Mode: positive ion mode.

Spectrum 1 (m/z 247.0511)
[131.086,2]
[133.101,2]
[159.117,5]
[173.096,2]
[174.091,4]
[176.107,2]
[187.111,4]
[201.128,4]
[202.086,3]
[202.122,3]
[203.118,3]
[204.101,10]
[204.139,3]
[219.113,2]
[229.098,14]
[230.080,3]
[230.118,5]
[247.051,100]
Small ions: 131.086 C10H11+. Retention 2.7 min.

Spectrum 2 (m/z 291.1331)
[105.070,2] [C8H9+]
[122.060,2] [C7H8NO+]
[123.117,2] [C9H15+]
[124.076,2] [C7H10NO+]
[139.075,4] [C8H11O2+]
[148.076,3] [C9H10NO+]
[204.101,2] [C12H14NO2+ (C3H5NO2 lost)]
[228.102,2] [C14H14NO2+ (CH5NO2 lost)]
[230.118,2] [C14H16NO2+ (CH3NO2 lost)]
[245.130,7]
[246.112,4] [C14H16NO3+ (CH3NO lost)]
[259.115,6]
[263.139,3] [C14H19N2O3+ (CO lost)]
[273.123,12] [C15H17N2O3+ (H2O lost)]
[273.158,3]
[274.105,4]
[274.143,2]
[291.134,100] [precursor]
Best ion formula, uncertain: C15H19N2O4+. A better scan would help confirm this. Confidence 0.86. Retention 2.7 min.

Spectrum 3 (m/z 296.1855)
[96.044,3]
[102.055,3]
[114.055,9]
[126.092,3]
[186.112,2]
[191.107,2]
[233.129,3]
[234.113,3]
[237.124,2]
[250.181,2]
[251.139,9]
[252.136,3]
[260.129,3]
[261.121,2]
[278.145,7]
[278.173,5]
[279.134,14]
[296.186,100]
Best ion formula, uncertain: C16H26NO4+. Retention 2.8 min.

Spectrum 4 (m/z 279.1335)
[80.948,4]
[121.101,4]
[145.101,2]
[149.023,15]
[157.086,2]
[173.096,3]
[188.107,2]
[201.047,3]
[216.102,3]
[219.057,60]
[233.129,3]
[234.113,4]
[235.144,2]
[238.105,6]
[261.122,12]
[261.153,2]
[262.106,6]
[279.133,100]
Ion formula C14H19N2O4+; adduct and structure open. A better scan would help confirm this. Retention 2.6 min.

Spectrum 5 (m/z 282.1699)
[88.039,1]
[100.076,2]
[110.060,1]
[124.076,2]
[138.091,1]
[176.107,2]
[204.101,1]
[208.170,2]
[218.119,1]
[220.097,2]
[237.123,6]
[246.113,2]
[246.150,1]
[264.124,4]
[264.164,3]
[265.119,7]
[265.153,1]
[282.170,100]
C15H24NO4+; most likely C15H23NO4 as [M+H]+. No structure assigned. Retention 2.8 min.

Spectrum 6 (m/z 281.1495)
[124.076,11] [C7H10NO+]
[147.092,3] [C9H11N2+]
[152.071,3] [C8H10NO2+]
[165.102,3] [C9H13N2O+]
[175.113,3] [C12H15O+]
[176.107,6] [C11H14NO+]
[203.106,3] [C13H15O2+ (CH6N2O2 lost)]
[218.117,3] [C13H16NO2+ (CH5NO2 lost)]
[220.134,3]
[222.113,3] [C12H16NO3+ (C2H5NO lost)]
[235.146,4]
[236.127,6] [C13H18NO3+ (CH3NO lost)]
[240.121,3]
[245.128,4] [C14H17N2O2+ (2 H2O lost)]
[246.112,5] [C14H16NO3+ (H2O + NH3 lost)]
[263.140,22] [C14H19N2O3+ (H2O lost)]
[264.122,9]
[281.150,100] [precursor]
Best ion formula, uncertain: C14H21N2O4+. Confidence 0.89. Retention 2.8 min.

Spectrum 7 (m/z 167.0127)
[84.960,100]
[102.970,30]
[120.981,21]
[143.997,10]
Reads as inorganic or metal-containing ion. Confidence 0.80. Retention 2.7 min.

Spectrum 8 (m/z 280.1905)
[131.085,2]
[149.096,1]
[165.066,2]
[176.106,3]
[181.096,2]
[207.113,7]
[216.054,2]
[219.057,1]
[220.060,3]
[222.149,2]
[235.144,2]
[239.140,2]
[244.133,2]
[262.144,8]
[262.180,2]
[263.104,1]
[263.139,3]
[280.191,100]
Best ion formula, uncertain: C16H26NO3+. A better scan would help confirm this. Retention 2.7 min.

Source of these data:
Source given for the study: environmental samples
Mass spectrometer: Q Exactive
Method: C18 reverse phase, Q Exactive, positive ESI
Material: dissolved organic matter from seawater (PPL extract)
Extract: solid phase extraction (PPL), methanol
Data set: Lab ETNP 2017 and 2018
Keywords: DOM, marine metabolomes
